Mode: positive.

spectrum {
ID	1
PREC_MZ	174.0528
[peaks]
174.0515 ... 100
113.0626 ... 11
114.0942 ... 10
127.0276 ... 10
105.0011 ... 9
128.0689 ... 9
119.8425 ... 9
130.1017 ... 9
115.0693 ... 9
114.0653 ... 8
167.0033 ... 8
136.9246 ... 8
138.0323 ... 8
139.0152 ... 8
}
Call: Composition C8H9NNaO2+; not identified further. Another ion of the same compound would help confirm this. RT = 0.4 min

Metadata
Organism: Homo sapiens
Acquired on: maXis 4G
Preparation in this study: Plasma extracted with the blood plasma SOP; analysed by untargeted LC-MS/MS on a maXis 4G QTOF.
Material: blood plasma
Clinical group: healthy
Data set: Nobel twin study blood plasma
MassIVE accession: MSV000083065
